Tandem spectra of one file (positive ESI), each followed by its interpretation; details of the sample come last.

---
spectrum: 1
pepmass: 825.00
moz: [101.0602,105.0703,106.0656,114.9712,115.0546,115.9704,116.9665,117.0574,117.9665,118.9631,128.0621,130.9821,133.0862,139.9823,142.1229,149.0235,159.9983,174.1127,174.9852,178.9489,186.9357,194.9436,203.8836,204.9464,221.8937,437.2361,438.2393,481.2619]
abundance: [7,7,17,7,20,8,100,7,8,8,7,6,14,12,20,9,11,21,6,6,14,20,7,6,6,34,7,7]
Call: Fragments with one fitting formula: 174.1127 C8H16NO3+, 142.1229 C8H16NO+, 133.0862 C6H13O3+, 115.0546 C9H7+, 106.0656 C7H8N+, 105.0703 C8H9+, 101.0602 C5H9O2+. No confident formula. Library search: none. RT = 200 s

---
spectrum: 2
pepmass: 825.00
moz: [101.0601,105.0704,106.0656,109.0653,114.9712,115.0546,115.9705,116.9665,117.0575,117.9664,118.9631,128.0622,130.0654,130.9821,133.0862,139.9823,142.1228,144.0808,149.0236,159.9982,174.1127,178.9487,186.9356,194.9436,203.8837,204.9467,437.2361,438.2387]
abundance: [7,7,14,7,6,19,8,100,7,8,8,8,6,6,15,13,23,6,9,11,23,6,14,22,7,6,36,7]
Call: Fragments with one fitting formula: 174.1127 C8H16NO3+, 144.0808 C10H10N+, 142.1228 C8H16NO+, 133.0862 C6H13O3+, 130.0654 C9H8N+, 115.0546 C9H7+, 109.0653 C7H9O+, 106.0656 C7H8N+, 105.0704 C8H9+, 101.0601 C5H9O2+. No confident formula. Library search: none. RT = 201 s

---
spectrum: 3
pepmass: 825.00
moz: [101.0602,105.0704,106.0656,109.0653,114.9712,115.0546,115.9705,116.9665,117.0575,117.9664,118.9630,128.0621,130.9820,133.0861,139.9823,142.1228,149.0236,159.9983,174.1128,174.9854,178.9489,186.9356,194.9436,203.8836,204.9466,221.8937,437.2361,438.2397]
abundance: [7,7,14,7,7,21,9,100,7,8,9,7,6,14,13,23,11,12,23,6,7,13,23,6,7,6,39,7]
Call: Fragments with one fitting formula: 174.1128 C8H16NO3+, 142.1228 C8H16NO+, 133.0861 C6H13O3+, 115.0546 C9H7+, 109.0653 C7H9O+, 106.0656 C7H8N+, 105.0704 C8H9+, 101.0602 C5H9O2+. No confident formula. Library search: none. RT = 201 s

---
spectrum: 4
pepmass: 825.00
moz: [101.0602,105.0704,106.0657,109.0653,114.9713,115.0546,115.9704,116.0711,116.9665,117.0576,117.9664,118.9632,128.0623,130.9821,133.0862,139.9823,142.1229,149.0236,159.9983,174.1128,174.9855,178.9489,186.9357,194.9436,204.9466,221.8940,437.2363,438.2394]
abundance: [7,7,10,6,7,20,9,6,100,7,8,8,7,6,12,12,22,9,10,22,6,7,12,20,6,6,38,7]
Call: Fragments with one fitting formula: 174.1128 C8H16NO3+, 142.1229 C8H16NO+, 133.0862 C6H13O3+, 116.0711 C5H10NO2+, 115.0546 C9H7+, 109.0653 C7H9O+, 106.0657 C7H8N+, 105.0704 C8H9+, 101.0602 C5H9O2+. No confident formula. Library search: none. RT = 202 s

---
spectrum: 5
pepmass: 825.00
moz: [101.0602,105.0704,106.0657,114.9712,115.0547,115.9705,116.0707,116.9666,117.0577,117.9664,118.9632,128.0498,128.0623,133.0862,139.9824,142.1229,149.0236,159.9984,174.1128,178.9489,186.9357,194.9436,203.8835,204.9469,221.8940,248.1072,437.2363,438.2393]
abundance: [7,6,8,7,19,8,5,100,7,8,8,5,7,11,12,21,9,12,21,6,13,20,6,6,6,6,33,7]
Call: Fragments with one fitting formula: 174.1128 C8H16NO3+, 142.1229 C8H16NO+, 133.0862 C6H13O3+, 128.0498 C9H6N+, 116.0707 C5H10NO2+, 115.0547 C9H7+, 106.0657 C7H8N+, 105.0704 C8H9+, 101.0602 C5H9O2+. No confident formula. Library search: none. RT = 202 s

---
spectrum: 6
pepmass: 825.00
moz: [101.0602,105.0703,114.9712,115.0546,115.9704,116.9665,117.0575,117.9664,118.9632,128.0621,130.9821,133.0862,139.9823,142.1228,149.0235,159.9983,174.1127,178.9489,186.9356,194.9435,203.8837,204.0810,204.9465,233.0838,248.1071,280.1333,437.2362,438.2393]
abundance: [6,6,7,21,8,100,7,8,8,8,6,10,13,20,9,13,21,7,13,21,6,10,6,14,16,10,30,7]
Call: Fragments with one fitting formula: 174.1127 C8H16NO3+, 142.1228 C8H16NO+, 133.0862 C6H13O3+, 115.0546 C9H7+, 105.0703 C8H9+, 101.0602 C5H9O2+. No confident formula. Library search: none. RT = 202 s

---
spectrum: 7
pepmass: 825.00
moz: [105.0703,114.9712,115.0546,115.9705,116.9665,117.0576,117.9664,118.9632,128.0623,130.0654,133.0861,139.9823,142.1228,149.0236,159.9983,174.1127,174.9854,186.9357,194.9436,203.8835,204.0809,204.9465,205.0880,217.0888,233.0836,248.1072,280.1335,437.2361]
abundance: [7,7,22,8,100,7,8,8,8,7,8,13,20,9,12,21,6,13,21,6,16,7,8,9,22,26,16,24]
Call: Fragments with one fitting formula: 174.1127 C8H16NO3+, 142.1228 C8H16NO+, 133.0861 C6H13O3+, 130.0654 C9H8N+, 115.0546 C9H7+, 105.0703 C8H9+. No confident formula. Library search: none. RT = 203 s

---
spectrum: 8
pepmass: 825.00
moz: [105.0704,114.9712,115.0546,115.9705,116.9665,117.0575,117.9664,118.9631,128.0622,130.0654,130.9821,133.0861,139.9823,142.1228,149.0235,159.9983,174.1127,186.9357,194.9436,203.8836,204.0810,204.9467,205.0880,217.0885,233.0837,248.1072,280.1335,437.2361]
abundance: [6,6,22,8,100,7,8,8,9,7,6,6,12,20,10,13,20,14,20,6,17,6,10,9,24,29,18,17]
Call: Fragments with one fitting formula: 174.1127 C8H16NO3+, 142.1228 C8H16NO+, 133.0861 C6H13O3+, 130.0654 C9H8N+, 115.0546 C9H7+, 105.0704 C8H9+. No confident formula. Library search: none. RT = 203 s

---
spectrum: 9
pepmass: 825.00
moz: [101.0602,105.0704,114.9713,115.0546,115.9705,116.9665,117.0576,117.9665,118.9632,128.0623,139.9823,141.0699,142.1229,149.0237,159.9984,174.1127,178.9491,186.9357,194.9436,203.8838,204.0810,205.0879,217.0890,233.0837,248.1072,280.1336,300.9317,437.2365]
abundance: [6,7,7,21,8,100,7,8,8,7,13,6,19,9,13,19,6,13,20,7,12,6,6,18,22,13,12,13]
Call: Fragments with one fitting formula: 174.1127 C8H16NO3+, 142.1229 C8H16NO+, 141.0699 C11H9+, 115.0546 C9H7+, 105.0704 C8H9+, 101.0602 C5H9O2+. No confident formula. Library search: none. RT = 204 s

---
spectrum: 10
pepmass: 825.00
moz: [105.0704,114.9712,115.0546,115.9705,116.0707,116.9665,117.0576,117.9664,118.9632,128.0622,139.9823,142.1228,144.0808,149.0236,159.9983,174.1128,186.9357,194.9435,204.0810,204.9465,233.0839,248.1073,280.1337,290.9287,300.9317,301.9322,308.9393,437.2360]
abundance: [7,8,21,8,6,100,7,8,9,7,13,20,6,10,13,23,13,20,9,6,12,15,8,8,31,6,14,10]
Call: Fragments with one fitting formula: 174.1128 C8H16NO3+, 144.0808 C10H10N+, 142.1228 C8H16NO+, 116.0707 C5H10NO2+, 115.0546 C9H7+, 105.0704 C8H9+. No confident formula. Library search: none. RT = 204 s

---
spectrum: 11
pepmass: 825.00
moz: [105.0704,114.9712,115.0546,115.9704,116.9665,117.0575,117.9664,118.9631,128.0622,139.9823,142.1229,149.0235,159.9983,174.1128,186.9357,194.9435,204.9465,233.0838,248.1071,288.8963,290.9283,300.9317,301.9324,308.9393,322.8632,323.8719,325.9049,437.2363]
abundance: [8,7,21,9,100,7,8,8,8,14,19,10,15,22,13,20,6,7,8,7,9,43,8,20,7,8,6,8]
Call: Fragments with one fitting formula: 174.1128 C8H16NO3+, 142.1229 C8H16NO+, 115.0546 C9H7+, 105.0704 C8H9+. No confident formula. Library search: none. RT = 205 s

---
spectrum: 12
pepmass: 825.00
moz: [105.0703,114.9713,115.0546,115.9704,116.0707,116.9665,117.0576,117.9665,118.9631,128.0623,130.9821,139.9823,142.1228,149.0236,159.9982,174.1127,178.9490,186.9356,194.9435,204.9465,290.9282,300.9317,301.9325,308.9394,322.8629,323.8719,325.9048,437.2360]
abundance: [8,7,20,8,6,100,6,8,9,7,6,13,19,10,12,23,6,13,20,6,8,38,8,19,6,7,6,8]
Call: Fragments with one fitting formula: 174.1127 C8H16NO3+, 142.1228 C8H16NO+, 116.0707 C5H10NO2+, 115.0546 C9H7+, 105.0703 C8H9+. No confident formula. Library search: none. RT = 205 s

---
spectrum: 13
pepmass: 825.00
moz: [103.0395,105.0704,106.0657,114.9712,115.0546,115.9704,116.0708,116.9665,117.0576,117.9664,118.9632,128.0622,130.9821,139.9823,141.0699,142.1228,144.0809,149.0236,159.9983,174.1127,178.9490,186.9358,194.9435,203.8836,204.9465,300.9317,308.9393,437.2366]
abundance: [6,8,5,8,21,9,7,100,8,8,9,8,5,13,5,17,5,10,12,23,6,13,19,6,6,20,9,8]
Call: Fragments with one fitting formula: 174.1127 C8H16NO3+, 144.0809 C10H10N+, 142.1228 C8H16NO+, 141.0699 C11H9+, 116.0708 C5H10NO2+, 115.0546 C9H7+, 106.0657 C7H8N+, 105.0704 C8H9+, 103.0395 C4H7O3+. No confident formula. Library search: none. RT = 206 s

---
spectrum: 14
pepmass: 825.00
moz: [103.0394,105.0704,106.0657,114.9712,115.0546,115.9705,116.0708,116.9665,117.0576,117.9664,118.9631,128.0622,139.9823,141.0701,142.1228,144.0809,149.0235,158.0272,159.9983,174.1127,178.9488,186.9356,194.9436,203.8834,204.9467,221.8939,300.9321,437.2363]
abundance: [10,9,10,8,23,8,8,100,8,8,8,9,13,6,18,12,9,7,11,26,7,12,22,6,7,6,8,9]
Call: Fragments with one fitting formula: 174.1127 C8H16NO3+, 144.0809 C10H10N+, 142.1228 C8H16NO+, 141.0701 C11H9+, 116.0708 C5H10NO2+, 115.0546 C9H7+, 106.0657 C7H8N+, 105.0704 C8H9+, 103.0394 C4H7O3+. No confident formula. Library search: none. RT = 206 s

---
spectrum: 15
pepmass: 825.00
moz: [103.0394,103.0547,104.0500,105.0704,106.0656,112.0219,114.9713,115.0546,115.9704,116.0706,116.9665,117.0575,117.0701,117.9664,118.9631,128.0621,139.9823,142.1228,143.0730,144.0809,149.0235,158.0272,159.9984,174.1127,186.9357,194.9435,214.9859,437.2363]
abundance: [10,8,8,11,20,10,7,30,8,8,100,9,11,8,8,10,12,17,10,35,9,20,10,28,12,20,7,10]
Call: Fragments with one fitting formula: 174.1127 C8H16NO3+, 144.0809 C10H10N+, 142.1228 C8H16NO+, 117.0701 C9H9+, 116.0706 C5H10NO2+, 115.0546 C9H7+, 106.0656 C7H8N+, 105.0704 C8H9+, 104.0500 C7H6N+, 103.0547 C8H7+, 103.0394 C4H7O3+. No confident formula. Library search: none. RT = 207 s

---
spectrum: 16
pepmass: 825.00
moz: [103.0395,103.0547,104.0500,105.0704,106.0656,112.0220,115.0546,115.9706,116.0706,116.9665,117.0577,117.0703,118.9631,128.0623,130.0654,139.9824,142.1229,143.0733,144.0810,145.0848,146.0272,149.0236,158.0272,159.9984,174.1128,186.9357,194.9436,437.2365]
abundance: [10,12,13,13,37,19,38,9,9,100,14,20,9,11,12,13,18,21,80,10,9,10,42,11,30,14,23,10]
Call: Fragments with one fitting formula: 174.1128 C8H16NO3+, 144.0810 C10H10N+, 142.1229 C8H16NO+, 130.0654 C9H8N+, 117.0703 C9H9+, 116.0706 C5H10NO2+, 115.0546 C9H7+, 106.0656 C7H8N+, 105.0704 C8H9+, 104.0500 C7H6N+, 103.0547 C8H7+, 103.0395 C4H7O3+. No confident formula. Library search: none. RT = 207 s

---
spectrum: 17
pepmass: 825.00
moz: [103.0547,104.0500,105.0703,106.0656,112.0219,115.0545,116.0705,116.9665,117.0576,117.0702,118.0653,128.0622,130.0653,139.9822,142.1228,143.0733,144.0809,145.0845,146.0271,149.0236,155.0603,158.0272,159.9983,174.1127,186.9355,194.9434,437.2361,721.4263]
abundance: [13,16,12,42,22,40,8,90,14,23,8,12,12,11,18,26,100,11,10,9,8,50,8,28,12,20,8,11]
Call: Fragments with one fitting formula: 174.1127 C8H16NO3+, 144.0809 C10H10N+, 142.1228 C8H16NO+, 130.0653 C9H8N+, 118.0653 C8H8N+, 117.0702 C9H9+, 116.0705 C5H10NO2+, 115.0545 C9H7+, 106.0656 C7H8N+, 105.0703 C8H9+, 104.0500 C7H6N+, 103.0547 C8H7+. No confident formula. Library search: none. RT = 208 s

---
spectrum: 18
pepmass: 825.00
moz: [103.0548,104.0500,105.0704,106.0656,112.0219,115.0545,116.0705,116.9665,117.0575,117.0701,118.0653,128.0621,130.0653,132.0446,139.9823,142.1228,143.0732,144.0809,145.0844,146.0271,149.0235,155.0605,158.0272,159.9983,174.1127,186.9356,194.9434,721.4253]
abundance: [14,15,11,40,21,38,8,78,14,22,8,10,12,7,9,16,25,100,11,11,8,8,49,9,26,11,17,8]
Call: Fragments with one fitting formula: 174.1127 C8H16NO3+, 144.0809 C10H10N+, 142.1228 C8H16NO+, 130.0653 C9H8N+, 118.0653 C8H8N+, 117.0701 C9H9+, 116.0705 C5H10NO2+, 115.0545 C9H7+, 106.0656 C7H8N+, 105.0704 C8H9+, 104.0500 C7H6N+, 103.0548 C8H7+. No confident formula. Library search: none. RT = 208 s

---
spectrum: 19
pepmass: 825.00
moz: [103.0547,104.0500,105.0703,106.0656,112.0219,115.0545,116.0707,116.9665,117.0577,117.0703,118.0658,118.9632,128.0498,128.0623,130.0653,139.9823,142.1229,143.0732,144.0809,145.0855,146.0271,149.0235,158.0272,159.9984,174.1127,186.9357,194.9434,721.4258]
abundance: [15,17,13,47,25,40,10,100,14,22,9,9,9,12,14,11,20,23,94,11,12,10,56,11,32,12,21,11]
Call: Fragments with one fitting formula: 174.1127 C8H16NO3+, 144.0809 C10H10N+, 142.1229 C8H16NO+, 130.0653 C9H8N+, 128.0498 C9H6N+, 118.0658 C8H8N+, 117.0703 C9H9+, 116.0707 C5H10NO2+, 115.0545 C9H7+, 106.0656 C7H8N+, 105.0703 C8H9+, 104.0500 C7H6N+, 103.0547 C8H7+. No confident formula. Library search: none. RT = 208 s

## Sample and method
MS platform: Q Exactive HF
Preparation in this study: Natural product mixture at 5 ug/mL; Q Exactive HF; acquisition modes DDA, DIA (SWATH-like) and AIF.
Run type: standard
Dose: 5 ug/mL
Material: mixture of natural product standards
Method: all-ion fragmentation (AIF), Q Exactive HF
Study: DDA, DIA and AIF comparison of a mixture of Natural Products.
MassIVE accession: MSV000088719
